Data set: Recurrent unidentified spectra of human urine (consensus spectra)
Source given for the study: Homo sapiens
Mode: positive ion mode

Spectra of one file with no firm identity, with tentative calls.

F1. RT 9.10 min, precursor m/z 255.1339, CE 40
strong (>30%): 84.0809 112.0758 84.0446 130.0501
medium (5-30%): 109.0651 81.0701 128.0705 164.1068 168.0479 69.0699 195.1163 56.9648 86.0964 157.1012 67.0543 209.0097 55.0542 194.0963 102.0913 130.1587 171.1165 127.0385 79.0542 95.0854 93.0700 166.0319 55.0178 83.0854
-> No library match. Candidate ion formulas, none certain: C12H19N2O4+ (75% of fragment height). Low-mass fragments fit 164.1068 C10H14NO+, 157.1012 C12H13+, 130.0501 C5H8NO3+, 128.0705 C6H10NO2+, 112.0758 C6H10NO+, 109.0651 C7H9O+, 102.0913 C5H12NO+, 95.0854 C7H11+, 93.0700 C7H9+, 86.0964 C5H12N+, 84.0809 C5H10N+, 84.0446 C4H6NO+, 83.0854 C6H11+, 81.0701 C6H9+, 79.0542 C6H7+, 69.0699 C5H9+, 67.0543 C5H7+, 55.0542 C4H7+, 55.0178 C3H3O+. Possible markers: 84.0809 (lysine or pipecolate immonium), 84.0446 (glutamate or glutamine fragment).

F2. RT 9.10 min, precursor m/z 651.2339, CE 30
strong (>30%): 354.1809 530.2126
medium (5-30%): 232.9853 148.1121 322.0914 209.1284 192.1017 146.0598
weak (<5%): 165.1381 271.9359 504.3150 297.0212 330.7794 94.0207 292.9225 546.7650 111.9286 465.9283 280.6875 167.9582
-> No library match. No confident formula. Low-mass fragments fit 148.1121 C10H14N+, 146.0598 C9H8NO+.

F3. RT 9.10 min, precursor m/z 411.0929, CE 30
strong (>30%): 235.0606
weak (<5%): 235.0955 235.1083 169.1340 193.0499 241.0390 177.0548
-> C18H19O11+; most likely C18H18O11 as [M+H]+. No structure assigned. (p = 0.86).
Assigned peaks: 235.0606: C12H11O5+

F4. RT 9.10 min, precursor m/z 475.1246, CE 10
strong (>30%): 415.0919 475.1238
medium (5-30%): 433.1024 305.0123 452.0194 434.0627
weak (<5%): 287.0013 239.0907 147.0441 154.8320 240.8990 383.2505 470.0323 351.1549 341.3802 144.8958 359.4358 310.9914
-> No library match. No confident formula.

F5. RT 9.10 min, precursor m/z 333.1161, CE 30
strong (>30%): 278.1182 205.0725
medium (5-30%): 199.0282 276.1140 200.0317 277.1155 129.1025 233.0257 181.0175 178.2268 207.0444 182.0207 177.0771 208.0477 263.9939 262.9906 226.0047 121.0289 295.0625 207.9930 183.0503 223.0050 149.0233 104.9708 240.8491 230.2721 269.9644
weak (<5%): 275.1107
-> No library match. No confident formula. Low-mass fragments fit 149.0233 C8H5O3+, 129.1025 C6H13N2O+.

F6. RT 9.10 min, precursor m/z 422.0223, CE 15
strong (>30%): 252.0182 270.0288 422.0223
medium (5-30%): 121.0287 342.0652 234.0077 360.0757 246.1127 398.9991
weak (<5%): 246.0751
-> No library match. Candidate ion formulas, none certain: C8H19NNaO13P2+ (77% of fragment height). Neutral losses: SO3 to 342.0652.

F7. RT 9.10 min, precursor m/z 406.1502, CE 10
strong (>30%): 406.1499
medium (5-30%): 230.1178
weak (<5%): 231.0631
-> Ion formula probably C20H24NO8+. (p = 0.66).
Assigned peaks: 230.1178: C14H16NO2+; 406.1499: C20H24NO8+ precursor

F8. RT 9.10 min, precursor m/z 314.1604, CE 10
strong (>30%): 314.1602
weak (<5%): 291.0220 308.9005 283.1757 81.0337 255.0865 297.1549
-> The ion is C15H24NO6+. A better scan would help confirm this.

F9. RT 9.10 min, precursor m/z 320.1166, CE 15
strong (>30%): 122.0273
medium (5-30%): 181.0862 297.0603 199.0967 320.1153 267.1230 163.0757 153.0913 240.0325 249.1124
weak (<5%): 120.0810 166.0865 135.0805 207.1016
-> C13H22NO6S+; most likely C13H21NO6S as [M+H]+. No structure assigned. (p = 0.86).
Ranked candidates for C13H21NO6S [M+H]+: NC(CSC(C=CCCCCC(=O)O)CC(=O)O)C(=O)O (in silico) 12%; none of these 88%
Assigned peaks: 120.0810: C8H10N+; 122.0273: C3H8NO2S+; 153.0913: C9H13O2+; 163.0757: C10H11O2+; 181.0862: C10H13O3+; 199.0967: C10H15O4+; 240.0325: C10H10NO4S+; 320.1153: C13H22NO6S+ precursor

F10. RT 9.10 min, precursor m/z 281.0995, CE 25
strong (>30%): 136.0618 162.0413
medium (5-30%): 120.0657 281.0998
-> Tentatively 3-hydroxy-2-(7H-purin-6-ylcarbamoylamino)butanoic acid, CC(O)C(NC(=O)Nc1ncnc2nc[nH]c12)C(=O)O (C10H12N6O4, [M+H]+). (p = 0.66).
Ranked candidates for C10H12N6O4 [M+H]+: 3-hydroxy-2-(7H-purin-6-ylcarbamoylamino)butanoic acid, CC(O)C(NC(=O)Nc1ncnc2nc[nH]c12)C(=O)O 66%; none of these 34%
Assigned peaks: 120.0657: C4H10NO3+; 136.0618: C5H6N5+; 162.0413: C6H4N5O+; 281.0998: C10H13N6O4+ precursor

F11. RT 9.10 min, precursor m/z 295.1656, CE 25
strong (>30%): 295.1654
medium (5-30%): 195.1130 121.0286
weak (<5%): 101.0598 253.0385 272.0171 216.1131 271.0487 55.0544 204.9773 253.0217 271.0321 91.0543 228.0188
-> C15H23N2O4+; most likely C15H22N2O4 as [M+H]+. No structure assigned. A better scan would help confirm this. (p = 0.74).
Assigned peaks: 55.0544: C4H7+; 101.0598: C5H9O2+; 121.0286: C7H5O2+; 195.1130: C10H15N2O2+; 295.1654: C15H23N2O4+ precursor

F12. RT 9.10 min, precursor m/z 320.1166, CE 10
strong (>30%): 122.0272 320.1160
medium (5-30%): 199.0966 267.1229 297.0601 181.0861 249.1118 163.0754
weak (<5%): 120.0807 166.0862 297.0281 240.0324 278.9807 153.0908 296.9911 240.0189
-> C13H22NO6S+; most likely C13H21NO6S as [M+H]+. No structure assigned. (p = 0.85).
Ranked candidates for C13H21NO6S [M+H]+: NC(CSC(C=CCCCCC(=O)O)CC(=O)O)C(=O)O (in silico) 12%; none of these 88%
Assigned peaks: 120.0807: C8H10N+; 122.0272: C3H8NO2S+; 163.0754: C10H11O2+; 166.0862: C9H12NO2+; 181.0861: C10H13O3+; 199.0966: C10H15O4+; 320.1160: C13H22NO6S+ precursor

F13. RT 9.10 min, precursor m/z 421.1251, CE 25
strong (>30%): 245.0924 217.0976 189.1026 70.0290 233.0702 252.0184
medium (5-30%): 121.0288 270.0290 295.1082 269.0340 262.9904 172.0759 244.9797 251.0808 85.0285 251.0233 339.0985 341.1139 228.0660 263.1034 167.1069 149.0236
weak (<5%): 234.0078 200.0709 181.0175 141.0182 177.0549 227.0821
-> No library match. No confident formula. Neutral losses: C6H8O6 to 245.0924. Low-mass fragments fit 167.1069 C10H15O2+, 85.0285 C4H5O2+, 70.0290 C3H4NO+.

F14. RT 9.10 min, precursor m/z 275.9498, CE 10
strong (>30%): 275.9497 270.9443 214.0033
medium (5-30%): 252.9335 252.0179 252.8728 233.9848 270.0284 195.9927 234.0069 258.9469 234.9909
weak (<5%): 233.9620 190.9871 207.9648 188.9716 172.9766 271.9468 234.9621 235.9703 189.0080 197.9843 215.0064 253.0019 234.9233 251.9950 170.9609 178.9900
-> Likely iron adduct ion: FeC6H8N2O5S+. (p = 0.76)

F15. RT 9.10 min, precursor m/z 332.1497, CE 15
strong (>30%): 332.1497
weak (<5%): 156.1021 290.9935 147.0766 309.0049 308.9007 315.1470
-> The ion is C18H22NO5+. A better scan would help confirm this.

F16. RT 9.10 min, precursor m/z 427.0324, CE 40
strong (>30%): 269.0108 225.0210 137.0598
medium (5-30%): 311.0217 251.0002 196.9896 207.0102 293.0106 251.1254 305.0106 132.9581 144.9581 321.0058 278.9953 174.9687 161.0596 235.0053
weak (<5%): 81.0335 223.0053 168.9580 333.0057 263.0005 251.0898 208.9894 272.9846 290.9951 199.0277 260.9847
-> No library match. Candidate ion formulas, none certain: C17H18Cl2NaO7+ (91% of fragment height). Neutral losses: C6H8O6 to 251.0002.

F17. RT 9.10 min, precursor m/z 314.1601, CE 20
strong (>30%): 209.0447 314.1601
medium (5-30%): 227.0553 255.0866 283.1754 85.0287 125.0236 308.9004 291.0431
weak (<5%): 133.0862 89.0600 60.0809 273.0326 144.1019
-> The ion is C15H24NO6+. A better scan would help confirm this.

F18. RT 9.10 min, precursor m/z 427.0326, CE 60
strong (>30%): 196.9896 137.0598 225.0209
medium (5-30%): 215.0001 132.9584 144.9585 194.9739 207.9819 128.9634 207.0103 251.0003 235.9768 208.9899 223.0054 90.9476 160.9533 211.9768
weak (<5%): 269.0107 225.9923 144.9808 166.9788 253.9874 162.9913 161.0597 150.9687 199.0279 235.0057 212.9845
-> Likely iron adduct ion: FeC16H19O10+. (p = 0.60)

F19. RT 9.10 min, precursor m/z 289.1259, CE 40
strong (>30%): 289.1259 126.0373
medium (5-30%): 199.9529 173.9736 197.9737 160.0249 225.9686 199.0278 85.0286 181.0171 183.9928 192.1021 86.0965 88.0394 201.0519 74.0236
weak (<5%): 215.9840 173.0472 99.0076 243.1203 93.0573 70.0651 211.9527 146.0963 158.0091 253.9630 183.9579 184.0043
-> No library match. No confident formula. Low-mass fragments fit 88.0394 C3H6NO2+, 86.0965 C5H12N+, 85.0286 C4H5O2+, 74.0236 C2H4NO2+, 70.0651 C4H8N+. Possible markers: 86.0965 (leucine or isoleucine immonium).
